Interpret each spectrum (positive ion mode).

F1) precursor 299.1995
57.032:25 65.038:67[C5H5+] 79.054:100[C6H7+] 81.070:64[C6H9+] 83.048:31 91.054:38[C7H7+] 93.069:36 95.086:58[C7H11+] 97.065:28[C6H9O+] 105.070:74[C8H9+] 109.100:45[C8H13+] 119.086:28[C9H11+] 121.063:25 123.116:67[C9H15+] 142.077:38[C11H10+•] 143.086:42[C11H11+] 145.101:44[C11H13+] 151.074:31 154.077:38[C12H10+•] 155.084:38 157.099:38 161.133:27[C12H17+] 167.084:27 169.101:35[C13H13+] 173.091:31 181.100:25 182.110:41 183.116:26[C14H15+] 187.111:35[C13H15O+] 193.100:25 195.118:31 196.087:60[C14H12O+•] 197.132:43[C15H17+] 203.141:24 211.111:58[C15H15O+ loss of C5H12O] 213.162:59
ID: C20H27O2+; most likely C20H26O2 as [M+H]+. No structure assigned. Elutes at 9.6 min.
Candidates for C20H26O2 [M+H]+, with the chance of each: Norethindrone, C#CC1(O)CCC2C3CCC4=CC(=O)CCC4C3CCC21C, p=0.30; C#CCCC=C(C)C(C#C)OC(=O)C1C(C=C(C)C)C1(C)C, p=0.07; not listed, p=0.63

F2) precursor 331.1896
55.054:22[C4H7+] 67.055:24[C5H7+] 69.034:17[C4H5O+] 69.071:10 81.070:24[C6H9+] 83.014:100[C4H3O2+] 85.029:15[C4H5O2+] 91.054:16[C7H7+] 93.070:15[C7H9+] 95.086:54[C7H11+] 105.070:9[C8H9+] 107.086:38[C8H11+] 109.062:10 115.053:9 119.087:22 121.102:23[C9H13+] 123.081:11[C8H11O+] 123.117:10[C9H15+] 131.086:10[C10H11+] 135.080:9[C9H11O+] 143.085:13[C11H11+] 144.093:14[C11H12+•] 145.100:22 147.080:9[C10H11O+] 147.117:10[C11H15+] 149.097:12[C10H13O+] 151.074:25 157.101:21[C12H13+] 161.094:11 173.096:29[C12H13O+] 173.133:11[C13H17+] 175.079:9 187.077:14 187.113:11[C13H15O+] 188.083:11[C12H12O2+•] 201.091:16[C13H13O2+]
ID: C20H27O4+; most likely C20H26O4 as [M+H]+. No structure assigned. Elutes at 9.6 min.

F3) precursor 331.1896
55.054:17[C4H7+] 57.033:13[C3H5O+] 65.038:6[C5H5+] 67.054:13[C5H7+] 69.033:7[C4H5O+] 69.071:7[C5H9+] 77.039:11[C6H5+] 81.071:11 83.013:100[C4H3O2+] 85.028:13[C4H5O2+] 91.054:20[C7H7+] 93.070:9[C7H9+] 95.085:21[C7H11+] 105.070:12[C8H9+] 107.086:6[C8H11+] 119.087:7 121.100:8[C9H13+] 123.079:7 131.085:19[C10H11+] 135.078:9 143.084:11 145.100:8 147.115:7 149.096:7[C10H13O+] 159.078:12 171.117:5[C13H15+] 175.074:9 177.093:10 187.077:7 187.112:10[C13H15O+] 189.091:8[C12H13O2+] 197.097:6[C14H13O+] 201.093:6 215.104:6 215.144:6[C15H19O+] 229.085:6[C14H13O3+]
ID: C20H27O4+; most likely C20H26O4 as [M+H]+. No structure assigned. Elutes at 9.6 min.

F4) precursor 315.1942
55.055:52[C4H7+] 65.039:26[C5H5+] 67.053:35 69.034:62[C4H5O+] 79.054:47[C6H7+] 81.070:67[C6H9+] 91.054:52[C7H7+] 93.069:37[C7H9+] 97.030:30 105.070:75[C8H9+] 107.085:90[C8H11+] 111.044:100[C6H7O2+] 117.071:33 119.085:90[C9H11+] 121.064:25[C8H9O+] 121.100:36 133.099:43 135.079:51 135.116:43 143.084:32 144.093:54[C11H12+•] 146.073:24[C10H10O+•] 147.080:70[C10H11O+] 147.117:64[C11H15+] 149.095:50 155.086:38[C12H11+] 156.092:24[C12H12+•] 157.102:47[C12H13+] 159.082:29 161.096:59[C11H13O+] 175.112:30[C12H15O+] 187.111:27 196.122:33 199.111:40[C14H15O+] 212.118:31 255.140:31
ID: C20H27O3+; most likely C20H26O3 as [M+H]+. No structure assigned. Elutes at 9.6 min.
Candidates for C20H26O3 [M+H]+, with the chance of each: 4-Oxoretinoic acid, CC(C=CC1=C(C)C(=O)CCC1(C)C)=CC=CC(C)=CC(=O)O, p=0.45; CC1=CC(=O)CC2C1(C)C=CC(C)C2(C)CCC1=CCOC1=O (in silico), p=0.03; not listed, p=0.52

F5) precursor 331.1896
55.018:11[C3H3O+] 55.054:12[C4H7+] 67.054:22[C5H7+] 69.033:19[C4H5O+] 79.054:12[C6H7+] 81.071:32[C6H9+] 83.013:100[C4H3O2+] 85.028:13[C4H5O2+] 91.055:39[C7H7+] 93.071:17[C7H9+] 95.050:12[C6H7O+] 95.086:11[C7H11+] 105.071:35[C8H9+] 107.086:18[C8H11+] 116.063:9 119.085:12[C9H11+] 121.102:13[C9H13+] 123.079:9 123.118:15[C9H15+] 131.085:22[C10H11+] 135.080:13[C9H11O+] 143.085:15[C11H11+] 145.101:14[C11H13+] 147.080:10[C10H11O+] 147.117:20[C11H15+] 149.096:14[C10H13O+] 159.117:9[C12H15+] 161.099:14 163.073:9 168.093:10[C13H12+•] 173.095:13 183.117:12[C14H15+] 187.076:9[C12H11O2+] 189.090:10[C12H13O2+] 191.111:10 215.103:9
ID: C20H27O4+; most likely C20H26O4 as [M+H]+. No structure assigned. Elutes at 9.6 min.

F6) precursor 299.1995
67.054:86[C5H7+] 83.085:23[C6H11+] 91.055:44[C7H7+] 93.069:23 95.085:29[C7H11+] 103.054:25[C8H7+] 105.070:42[C8H9+] 107.049:20[C7H7O+] 107.085:83[C8H11+] 117.068:21 119.085:93[C9H11+] 121.065:34[C8H9O+] 121.101:76[C9H13+] 125.064:27 129.070:37[C10H9+] 130.078:19[C10H10+•] 131.086:48[C10H11+] 133.101:30[C10H13+] 145.102:32[C11H13+] 155.085:22[C12H11+] 156.092:19 157.101:37[C12H13+] 159.081:22[C11H11O+] 161.096:27[C11H13O+] 169.102:100 171.116:30[C13H15+] 173.097:21 183.117:85[C14H15+] 185.132:30[C14H17+] 187.111:22[C13H15O+] 189.091:25[C12H13O2+] 195.117:37[C15H15+] 215.144:19 223.151:19 225.127:32[C16H17O+ loss of C4H10O] 225.161:26
ID: Ion formula C20H27O2+; adduct and structure open. Elutes at 9.6 min.
Candidates for C20H26O2 [M+H]+, with the chance of each: Norethindrone, C#CC1(O)CCC2C3CCC4=CC(=O)CCC4C3CCC21C, p=0.30; not listed, p=0.70

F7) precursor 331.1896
55.054:9[C4H7+] 65.039:12[C5H5+] 67.054:28[C5H7+] 69.033:15[C4H5O+] 69.069:12[C5H9+] 79.055:10 81.069:12 83.013:100[C4H3O2+] 85.028:16[C4H5O2+] 91.054:18[C7H7+] 93.069:20[C7H9+] 105.070:12[C8H9+] 107.084:10 109.100:13 119.085:37[C9H11+] 121.100:14 123.080:22[C8H11O+] 131.086:13[C10H11+] 133.099:9 145.102:8[C11H13+] 146.071:13 149.097:9[C10H13O+] 159.080:13[C11H11O+] 159.116:12[C12H15+] 161.130:9 173.131:11 175.112:9[C12H15O+] 179.084:13 187.110:11 197.131:12 201.164:10[C15H21+] 225.089:9 227.105:10 243.104:8 249.163:10[C19H21+ loss of CH6O4] 270.131:11
ID: C20H27O4+; most likely C20H26O4 as [M+H]+. No structure assigned. Elutes at 9.6 min.

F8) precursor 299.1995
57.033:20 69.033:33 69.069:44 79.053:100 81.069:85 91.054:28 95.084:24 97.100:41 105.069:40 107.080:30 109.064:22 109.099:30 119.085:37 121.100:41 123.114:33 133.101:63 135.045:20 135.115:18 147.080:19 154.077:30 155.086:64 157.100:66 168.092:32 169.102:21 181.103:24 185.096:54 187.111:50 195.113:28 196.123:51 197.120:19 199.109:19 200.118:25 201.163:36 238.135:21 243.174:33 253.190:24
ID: Best ion formula, uncertain: C20H27O2+. Elutes at 9.6 min.

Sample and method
Organism or sample type: Sandwithia guyanensis
Acquired on: 6520 Quadrupole Time-of-Flight LC/MS
Preparation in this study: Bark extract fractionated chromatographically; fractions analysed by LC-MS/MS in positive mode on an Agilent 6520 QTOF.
Material: bark
Fraction: F9
Data set: Sandwithia guyanensis extract and fractions
